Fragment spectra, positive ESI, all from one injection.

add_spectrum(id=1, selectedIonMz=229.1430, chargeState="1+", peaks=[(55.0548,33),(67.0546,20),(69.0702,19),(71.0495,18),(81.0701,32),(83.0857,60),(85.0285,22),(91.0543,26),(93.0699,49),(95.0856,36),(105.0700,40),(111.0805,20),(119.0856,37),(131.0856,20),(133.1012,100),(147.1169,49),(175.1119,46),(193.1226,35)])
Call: Neutral losses: 2 H2O to 193.1226, 3 H2O to 175.1119, C6H10O4 to 83.0857. Low-mass fragments fit 95.0856 C7H11+, 93.0699 C7H9+, 85.0285 C4H5O2+, 83.0857 C6H11+, 81.0701 C6H9+, 71.0495 C4H7O+, 69.0702 C5H9+, 67.0546 C5H7+, 55.0548 C4H7+. No confident formula. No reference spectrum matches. RT 138 s.

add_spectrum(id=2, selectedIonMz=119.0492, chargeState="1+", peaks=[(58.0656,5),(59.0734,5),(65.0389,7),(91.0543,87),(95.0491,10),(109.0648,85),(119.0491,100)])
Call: Composition C8H7O+; not identified further. RT 142 s.

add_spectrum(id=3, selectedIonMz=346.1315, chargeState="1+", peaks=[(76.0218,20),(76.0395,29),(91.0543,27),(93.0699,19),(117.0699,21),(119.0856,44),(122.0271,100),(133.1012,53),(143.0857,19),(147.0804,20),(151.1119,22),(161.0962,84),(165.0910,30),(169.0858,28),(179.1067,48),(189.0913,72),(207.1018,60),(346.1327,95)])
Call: Likely formula C15H23NO6S ([M+H]+, ion C15H24NO6S+). RT 136 s.
Annotated peaks: 76.0218 C2H6NS+; 76.0395 C2H6NO2+; 91.0543 C7H7+; 93.0699 C7H9+; 117.0699 C9H9+; 119.0856 C9H11+; 122.0271 C3H8NO2S+; 133.1012 C10H13+; 143.0857 C11H11+; 147.0804 C10H11O+ loss of C5H13NO5S; 151.1119 C10H15O+ loss of C5H9NO5S; 161.0962 C11H13O+ loss of C4H11NO5S; 165.0910 C10H13O2+ loss of C5H11NO4S; 169.0858 C9H13O3+ loss of C6H11NO3S; 179.1067 C11H15O2+ loss of C4H9NO4S; 189.0913 C12H13O2+ loss of C3H11NO4S; 207.1018 C12H15O3+ loss of C3H9NO3S; 346.1327 C15H24NO6S+ precursor

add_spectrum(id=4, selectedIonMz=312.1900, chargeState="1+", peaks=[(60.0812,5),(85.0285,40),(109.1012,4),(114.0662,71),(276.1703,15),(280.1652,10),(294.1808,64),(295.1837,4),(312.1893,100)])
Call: Neutral losses: H2O to 294.1808, CH4O to 280.1652, 2 H2O to 276.1703. Formula candidates: C15H26N3O4+, score 0.81. If right, neutral C15H25N3O4, [M+H]+. If C15H26N3O4+: peaks explained: 294.1808 C15H24N3O3+, 280.1652 C14H22N3O3+, 276.1703 C15H22N3O2+, 114.0662 C4H8N3O+, 109.1012 C8H13+, 85.0285 C4H5O2+, 60.0812 C3H10N+. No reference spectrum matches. RT 142 s.

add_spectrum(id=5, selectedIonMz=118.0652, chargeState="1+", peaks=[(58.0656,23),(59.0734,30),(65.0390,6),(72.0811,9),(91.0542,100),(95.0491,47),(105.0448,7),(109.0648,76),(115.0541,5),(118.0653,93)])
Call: Composition C8H8N+; not identified further. RT 138 s.

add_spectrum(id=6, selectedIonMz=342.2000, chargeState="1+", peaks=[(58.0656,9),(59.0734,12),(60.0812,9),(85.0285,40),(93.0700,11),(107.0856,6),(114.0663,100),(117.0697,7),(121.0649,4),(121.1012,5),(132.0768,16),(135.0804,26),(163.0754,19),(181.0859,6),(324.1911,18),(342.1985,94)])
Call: Neutral losses: H2O to 324.1911. Low-mass fragments fit 117.0697 C9H9+, 107.0856 C8H11+, 93.0700 C7H9+, 85.0285 C4H5O2+, 60.0812 C3H10N+, 58.0656 C3H8N+. Possible markers: 85.0285 (the acylcarnitine marker). Formula candidates: C14H29N3NaO5+, score 0.21. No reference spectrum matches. RT 139 s.

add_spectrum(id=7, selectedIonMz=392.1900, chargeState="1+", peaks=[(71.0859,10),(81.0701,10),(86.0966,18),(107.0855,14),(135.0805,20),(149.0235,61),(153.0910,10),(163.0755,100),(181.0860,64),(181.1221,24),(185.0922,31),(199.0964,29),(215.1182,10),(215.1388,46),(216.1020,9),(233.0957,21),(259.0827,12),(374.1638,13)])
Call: Tentative composition C17H30NO9+. RT 141 s.
Annotated peaks: 71.0859 C5H11+; 81.0701 C6H9+; 107.0855 C8H11+; 135.0805 C9H11O+; 149.0235 C8H5O3+; 153.0910 C9H13O2+; 163.0755 C10H11O2+; 181.0860 C10H13O3+; 181.1221 C11H17O2+; 199.0964 C10H15O4+ loss of C7H15NO5; 259.0827 C11H15O7+ loss of C6H15NO2
Chance of each structure for C17H26O9 [M+NH4]+: 8-Epideoxyloganin, COC(=O)C1=COC(OC2OC(CO)C(O)C(O)C2O)C2C(C)CCC12, p=0.19; none of these, p=0.81

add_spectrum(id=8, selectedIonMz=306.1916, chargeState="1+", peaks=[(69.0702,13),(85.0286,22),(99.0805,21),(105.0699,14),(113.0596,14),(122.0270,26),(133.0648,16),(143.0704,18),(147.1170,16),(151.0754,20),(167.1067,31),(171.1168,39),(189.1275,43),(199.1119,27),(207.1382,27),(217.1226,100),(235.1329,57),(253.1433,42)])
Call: Tentative composition C14H28NO6+. This ion alone may not settle the call. RT 145 s.
Annotated peaks: 69.0702 C5H9+; 85.0286 C4H5O2+; 99.0805 C6H11O+; 105.0699 C8H9+; 113.0596 C6H9O2+ loss of C8H19NO4; 133.0648 C9H9O+ loss of C5H19NO5; 143.0704 C7H11O3+ loss of C7H17NO3; 147.1170 C11H15+ loss of C3H13NO6; 151.0754 C9H11O2+ loss of C5H17NO4; 167.1067 C10H15O2+ loss of C4H13NO4; 171.1168 C13H15+ loss of CH13NO6; 189.1275 C13H17O+ loss of CH11NO5; 207.1382 C13H19O2+ loss of CH9NO4; 217.1226 C14H17O2+ loss of H11NO4; 235.1329 C14H19O3+ loss of H9NO3; 253.1433 C14H21O4+ loss of 2 H2O + NH3

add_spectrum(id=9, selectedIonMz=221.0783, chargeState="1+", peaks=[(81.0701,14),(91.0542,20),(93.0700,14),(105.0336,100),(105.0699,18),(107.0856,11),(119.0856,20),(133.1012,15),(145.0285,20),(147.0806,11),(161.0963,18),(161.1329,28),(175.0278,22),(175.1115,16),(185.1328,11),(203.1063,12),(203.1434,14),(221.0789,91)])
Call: Low-mass fragments fit 119.0856 C9H11+, 107.0856 C8H11+, 105.0699 C8H9+, 93.0700 C7H9+, 91.0542 C7H7+, 81.0701 C6H9+. Possible markers: 91.0542 (benzyl or tropylium). No confident formula. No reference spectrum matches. RT 143 s.

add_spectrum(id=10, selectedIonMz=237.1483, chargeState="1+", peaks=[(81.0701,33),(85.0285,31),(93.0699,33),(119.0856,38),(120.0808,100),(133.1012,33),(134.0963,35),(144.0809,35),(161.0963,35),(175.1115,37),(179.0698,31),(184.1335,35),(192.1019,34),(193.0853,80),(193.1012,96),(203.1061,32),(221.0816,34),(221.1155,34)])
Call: Low-mass fragments fit 133.1012 C10H13+, 119.0856 C9H11+, 93.0699 C7H9+, 85.0285 C4H5O2+, 81.0701 C6H9+. No confident formula. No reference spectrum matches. RT 139 s.

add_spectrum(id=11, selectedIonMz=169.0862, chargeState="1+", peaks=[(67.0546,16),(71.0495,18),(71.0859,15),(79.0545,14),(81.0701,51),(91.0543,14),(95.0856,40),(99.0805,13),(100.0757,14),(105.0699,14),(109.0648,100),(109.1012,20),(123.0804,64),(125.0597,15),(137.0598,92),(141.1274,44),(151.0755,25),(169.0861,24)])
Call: Composition C9H13O3+; not identified further. This scan alone may not settle the call. RT 143 s.
Annotated peaks: 67.0546 C5H7+ loss of C4H6O3; 71.0495 C4H7O+ loss of C5H6O2; 71.0859 C5H11+ loss of C4H2O3; 79.0545 C6H7+ loss of C3H6O3; 81.0701 C6H9+ loss of C3H4O3; 91.0543 C7H7+ loss of C2H6O3; 95.0856 C7H11+ loss of C2H2O3; 99.0805 C6H11O+ loss of C3H2O2; 105.0699 C8H9+ loss of CH2O2 + H2O; 109.0648 C7H9O+ loss of C2H4O2; 123.0804 C8H11O+ loss of CH2O2; 125.0597 C7H9O2+ loss of C2H4O; 137.0598 C8H9O2+ loss of CH4O; 151.0755 C9H11O2+ loss of H2O; 169.0861 C9H13O3+ precursor

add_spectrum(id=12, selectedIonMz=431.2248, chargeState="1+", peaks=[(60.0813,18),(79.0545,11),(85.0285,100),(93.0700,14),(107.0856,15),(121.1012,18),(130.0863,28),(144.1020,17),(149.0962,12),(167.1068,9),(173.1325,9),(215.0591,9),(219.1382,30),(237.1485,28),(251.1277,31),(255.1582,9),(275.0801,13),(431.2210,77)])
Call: Low-mass fragments fit 173.1325 C13H17+, 149.0962 C10H13O+, 144.1020 C7H14NO2+, 130.0863 C6H12NO2+, 121.1012 C9H13+, 107.0856 C8H11+, 93.0700 C7H9+, 85.0285 C4H5O2+, 79.0545 C6H7+, 60.0813 C3H10N+. Possible markers: 85.0285 (the acylcarnitine marker). No confident formula. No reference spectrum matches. RT 136 s.

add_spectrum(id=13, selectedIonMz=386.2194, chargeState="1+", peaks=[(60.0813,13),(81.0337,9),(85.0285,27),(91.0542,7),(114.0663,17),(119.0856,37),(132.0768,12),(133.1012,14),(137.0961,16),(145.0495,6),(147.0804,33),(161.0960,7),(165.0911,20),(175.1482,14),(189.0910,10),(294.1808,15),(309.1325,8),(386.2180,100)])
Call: Likely formula C19H31NO7 ([M+H]+, ion C19H32NO7+). RT 144 s.
Annotated peaks: 60.0813 C3H10N+; 81.0337 C5H5O+; 85.0285 C4H5O2+; 91.0542 C7H7+; 119.0856 C9H11+; 133.1012 C10H13+; 137.0961 C9H13O+; 145.0495 C6H9O4+; 147.0804 C10H11O+; 161.0960 C11H13O+; 165.0911 C10H13O2+; 175.1482 C13H19+; 189.0910 C12H13O2+ loss of C7H19NO5; 309.1325 C16H21O6+ loss of C3H11NO; 386.2180 C19H32NO7+ precursor

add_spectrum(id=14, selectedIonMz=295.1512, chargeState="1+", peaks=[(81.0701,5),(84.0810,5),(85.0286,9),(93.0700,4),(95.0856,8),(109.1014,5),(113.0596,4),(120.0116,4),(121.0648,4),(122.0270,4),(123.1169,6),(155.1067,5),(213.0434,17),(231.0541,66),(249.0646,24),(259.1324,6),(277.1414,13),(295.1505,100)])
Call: Tentative composition C14H24NaO5+. This scan alone may not settle the call. RT 140 s.

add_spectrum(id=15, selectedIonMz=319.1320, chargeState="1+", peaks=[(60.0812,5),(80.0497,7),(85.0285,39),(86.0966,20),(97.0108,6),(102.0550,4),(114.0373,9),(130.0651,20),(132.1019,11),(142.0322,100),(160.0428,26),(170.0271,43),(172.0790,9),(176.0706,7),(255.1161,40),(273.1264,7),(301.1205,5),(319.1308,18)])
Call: Neutral losses: CH2O2 + H2O to 255.1161. Formula candidates: C13H23N2O5S+, score 0.66. If right, neutral C13H22N2O5S, [M+H]+. If C13H23N2O5S+: peaks explained: 301.1205 C13H21N2O4S+, 273.1264 C12H21N2O3S+, 255.1161 C12H19N2O2S+, 176.0706 C10H10NO2+, 172.0790 C8H14NOS+, 170.0271 C7H8NO2S+, 160.0428 C6H10NO2S+, 142.0322 C6H8NOS+, 132.1019 C6H14NO2+, 130.0651 C9H8N+, 114.0373 C5H8NS+, 102.0550 C4H8NO2+, 97.0108 C5H5S+, 86.0966 C5H12N+, 85.0285 C4H5O2+, 80.0497 C5H6N+, 60.0812 C3H10N+. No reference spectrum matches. RT 143 s.

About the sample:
Organism: Homo sapiens
MS platform: Q Exactive
Study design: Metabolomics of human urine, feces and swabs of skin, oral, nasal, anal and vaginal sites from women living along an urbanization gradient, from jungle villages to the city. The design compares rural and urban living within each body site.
Material: urine
Extract: methanol
Method: C18 positive ESI, Q Exactive
Clinical group: healthy
Dataset: Amerindians UrbanizationGradient
MassIVE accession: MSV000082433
